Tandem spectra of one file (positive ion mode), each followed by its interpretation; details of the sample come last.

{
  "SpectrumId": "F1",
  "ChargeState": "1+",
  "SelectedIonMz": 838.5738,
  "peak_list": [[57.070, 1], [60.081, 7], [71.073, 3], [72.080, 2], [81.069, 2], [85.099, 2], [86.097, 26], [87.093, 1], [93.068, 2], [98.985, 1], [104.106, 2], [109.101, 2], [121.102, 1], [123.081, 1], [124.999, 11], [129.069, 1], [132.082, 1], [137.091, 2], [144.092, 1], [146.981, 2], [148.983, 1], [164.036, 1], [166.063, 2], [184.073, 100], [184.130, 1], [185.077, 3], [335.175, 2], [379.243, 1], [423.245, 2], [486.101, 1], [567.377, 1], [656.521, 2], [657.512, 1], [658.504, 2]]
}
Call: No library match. No confident formula. By mass alone: 86.097 C5H12N+, 60.081 C3H10N+. It comes off at 9.5 min.

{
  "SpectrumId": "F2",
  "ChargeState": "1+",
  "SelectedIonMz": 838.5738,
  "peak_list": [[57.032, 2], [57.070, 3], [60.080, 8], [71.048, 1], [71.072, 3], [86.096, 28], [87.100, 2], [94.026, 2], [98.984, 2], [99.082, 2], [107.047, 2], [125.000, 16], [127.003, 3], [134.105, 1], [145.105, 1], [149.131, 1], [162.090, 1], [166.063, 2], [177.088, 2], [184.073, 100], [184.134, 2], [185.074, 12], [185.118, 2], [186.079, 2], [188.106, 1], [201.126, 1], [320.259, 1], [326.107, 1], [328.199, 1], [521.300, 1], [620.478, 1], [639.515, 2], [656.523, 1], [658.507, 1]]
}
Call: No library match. No confident formula. By mass alone: 86.096 C5H12N+, 60.080 C3H10N+. It comes off at 9.5 min.

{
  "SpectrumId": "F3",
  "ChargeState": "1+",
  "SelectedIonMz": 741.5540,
  "peak_list": [[60.079, 8], [86.097, 10, "C5H12N+"], [98.103, 3], [184.073, 100], [185.074, 6], [186.077, 8], [218.123, 2], [246.104, 3], [288.236, 3], [313.270, 5], [399.210, 2], [414.277, 1], [445.235, 4], [446.347, 3], [464.969, 5], [470.356, 2], [488.271, 12], [489.278, 4], [493.379, 4], [611.419, 2], [616.065, 1], [616.399, 1], [655.484, 3], [667.468, 3], [685.534, 2], [711.517, 1], [723.543, 1], [724.557, 3], [727.567, 3], [728.485, 2], [741.552, 22, "precursor"]]
}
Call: Best ion formula, uncertain: C39H79N2NaO7P+. Another ion of the same compound would help confirm this. (p = 0.52). It comes off at 9.5 min.

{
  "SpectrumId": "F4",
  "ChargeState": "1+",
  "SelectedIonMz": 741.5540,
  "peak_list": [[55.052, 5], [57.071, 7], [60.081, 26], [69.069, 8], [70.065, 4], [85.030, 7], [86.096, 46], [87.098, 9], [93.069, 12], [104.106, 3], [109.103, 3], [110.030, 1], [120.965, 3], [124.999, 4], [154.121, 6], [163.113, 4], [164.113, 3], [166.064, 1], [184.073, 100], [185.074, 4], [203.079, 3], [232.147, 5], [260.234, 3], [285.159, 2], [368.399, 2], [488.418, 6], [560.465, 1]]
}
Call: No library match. No confident formula. By mass alone: 86.096 C5H12N+, 69.069 C5H9+, 60.081 C3H10N+, 57.071 C4H9+. It comes off at 9.5 min.

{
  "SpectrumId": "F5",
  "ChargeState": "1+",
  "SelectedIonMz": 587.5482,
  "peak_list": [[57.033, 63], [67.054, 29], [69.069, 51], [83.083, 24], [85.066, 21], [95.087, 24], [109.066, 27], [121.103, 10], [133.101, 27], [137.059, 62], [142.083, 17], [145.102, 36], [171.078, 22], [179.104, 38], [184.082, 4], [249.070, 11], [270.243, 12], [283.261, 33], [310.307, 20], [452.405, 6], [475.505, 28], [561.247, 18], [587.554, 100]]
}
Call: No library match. No confident formula. By mass alone: 145.102 C11H13+, 133.101 C10H13+, 85.066 C5H9O+, 69.069 C5H9+, 67.054 C5H7+, 57.033 C3H5O+. It comes off at 9.5 min.

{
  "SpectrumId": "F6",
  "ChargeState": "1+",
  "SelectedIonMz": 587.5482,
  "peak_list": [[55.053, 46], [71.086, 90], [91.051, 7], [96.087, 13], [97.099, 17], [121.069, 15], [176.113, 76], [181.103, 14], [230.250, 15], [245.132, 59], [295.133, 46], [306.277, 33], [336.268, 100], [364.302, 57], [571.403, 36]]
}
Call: Best ion formula, uncertain: C36H72N2NaO2+. Another ion of the same compound would help confirm this. It comes off at 9.5 min.

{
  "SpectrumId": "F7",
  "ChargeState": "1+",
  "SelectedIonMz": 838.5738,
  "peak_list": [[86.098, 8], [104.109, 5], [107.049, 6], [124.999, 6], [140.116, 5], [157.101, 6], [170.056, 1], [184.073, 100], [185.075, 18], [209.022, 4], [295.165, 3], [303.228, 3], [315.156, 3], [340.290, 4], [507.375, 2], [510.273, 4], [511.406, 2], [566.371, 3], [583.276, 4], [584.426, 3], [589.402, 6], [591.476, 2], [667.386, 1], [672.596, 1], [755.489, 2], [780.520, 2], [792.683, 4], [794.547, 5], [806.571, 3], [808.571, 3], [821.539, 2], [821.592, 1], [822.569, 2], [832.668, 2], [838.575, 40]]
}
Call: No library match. No confident formula. By mass alone: 157.101 C12H13+, 107.049 C7H7O+. It comes off at 9.6 min.

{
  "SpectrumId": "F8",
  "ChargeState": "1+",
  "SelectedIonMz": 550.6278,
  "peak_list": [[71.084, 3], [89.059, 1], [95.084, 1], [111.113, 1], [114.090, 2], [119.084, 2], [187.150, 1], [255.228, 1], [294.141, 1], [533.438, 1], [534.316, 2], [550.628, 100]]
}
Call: Best ion formula, uncertain: C38H80N+. It comes off at 9.6 min.

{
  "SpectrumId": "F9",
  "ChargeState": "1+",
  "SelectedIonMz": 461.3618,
  "peak_list": [[133.100, 10], [135.116, 24, "C10H15+"], [136.120, 47], [161.094, 35], [179.107, 100, "C11H15O2+"], [180.110, 18], [187.107, 17], [197.116, 10, "C11H17O3+"], [223.133, 19, "C13H19O3+"], [226.209, 6], [323.258, 26, "C20H35O3+ (loss of C9H14O)"]]
}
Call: Best ion formula, uncertain: C29H49O4+. (p = 0.72). It comes off at 9.6 min.

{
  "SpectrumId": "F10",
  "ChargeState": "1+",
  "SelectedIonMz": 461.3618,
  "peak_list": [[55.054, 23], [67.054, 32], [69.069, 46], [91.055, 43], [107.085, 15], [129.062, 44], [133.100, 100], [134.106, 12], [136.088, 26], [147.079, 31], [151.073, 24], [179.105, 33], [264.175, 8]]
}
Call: Best ion formula, uncertain: C29H49O4+. This scan alone may not settle the call. It comes off at 9.6 min.

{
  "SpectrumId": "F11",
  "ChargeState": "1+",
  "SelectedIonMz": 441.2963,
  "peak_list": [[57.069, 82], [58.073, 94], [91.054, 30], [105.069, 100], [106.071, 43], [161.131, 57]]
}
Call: Best ion formula, uncertain: C26H42NaO4+. This scan alone may not settle the call. It comes off at 9.6 min.

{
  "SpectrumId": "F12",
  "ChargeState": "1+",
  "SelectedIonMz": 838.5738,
  "peak_list": [[86.096, 12, "C5H12N+"], [98.983, 7], [177.111, 9], [184.072, 100], [291.139, 4], [472.332, 3], [473.329, 1], [489.224, 1], [491.301, 4], [492.434, 2], [637.530, 4], [657.525, 2], [665.518, 3], [700.511, 2], [743.448, 4], [779.501, 3], [780.485, 3], [781.493, 2], [781.559, 1], [782.495, 3], [786.670, 1], [788.550, 2], [796.573, 2], [802.526, 5], [805.590, 2], [807.563, 1], [809.602, 7], [810.600, 3], [821.552, 2], [821.618, 1], [822.525, 4], [822.595, 1], [838.575, 40, "precursor"]]
}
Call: Tentatively the lipid PC 42:9 (C50H82NO8P, [M+H-H2O]+). (p = 0.60). It comes off at 9.6 min.

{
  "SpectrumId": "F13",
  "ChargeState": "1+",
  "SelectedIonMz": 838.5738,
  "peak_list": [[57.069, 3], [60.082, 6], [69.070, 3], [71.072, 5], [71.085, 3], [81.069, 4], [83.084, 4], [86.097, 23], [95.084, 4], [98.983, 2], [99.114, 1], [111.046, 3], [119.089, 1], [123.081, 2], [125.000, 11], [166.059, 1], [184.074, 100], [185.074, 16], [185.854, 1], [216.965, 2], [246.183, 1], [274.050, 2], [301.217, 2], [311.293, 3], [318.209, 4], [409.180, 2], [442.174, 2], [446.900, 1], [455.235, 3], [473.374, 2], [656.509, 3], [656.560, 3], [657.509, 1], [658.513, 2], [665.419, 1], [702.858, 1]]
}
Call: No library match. No confident formula. By mass alone: 86.097 C5H12N+, 60.082 C3H10N+. It comes off at 9.7 min.

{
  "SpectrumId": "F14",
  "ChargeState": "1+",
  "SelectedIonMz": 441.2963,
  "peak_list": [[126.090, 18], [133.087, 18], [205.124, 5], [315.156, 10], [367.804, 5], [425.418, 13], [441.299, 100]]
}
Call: Ion formula C26H42NaO4+; adduct and structure open. This scan alone may not settle the call. It comes off at 9.7 min.

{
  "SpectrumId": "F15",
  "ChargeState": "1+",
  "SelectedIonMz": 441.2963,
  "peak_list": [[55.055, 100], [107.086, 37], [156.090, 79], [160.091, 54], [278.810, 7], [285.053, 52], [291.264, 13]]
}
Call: Best ion formula, uncertain: C26H42NaO4+. This scan alone may not settle the call. It comes off at 9.7 min.

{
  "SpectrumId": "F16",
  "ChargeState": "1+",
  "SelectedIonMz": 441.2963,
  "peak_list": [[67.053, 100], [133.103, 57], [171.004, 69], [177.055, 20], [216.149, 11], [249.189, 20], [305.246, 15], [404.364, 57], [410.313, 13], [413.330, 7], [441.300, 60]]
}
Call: Best ion formula, uncertain: C26H42NaO4+. This scan alone may not settle the call. It comes off at 9.7 min.

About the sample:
Sample origin: Tunicata
MS platform: 6545 Q-TOF LC/MS
Preparation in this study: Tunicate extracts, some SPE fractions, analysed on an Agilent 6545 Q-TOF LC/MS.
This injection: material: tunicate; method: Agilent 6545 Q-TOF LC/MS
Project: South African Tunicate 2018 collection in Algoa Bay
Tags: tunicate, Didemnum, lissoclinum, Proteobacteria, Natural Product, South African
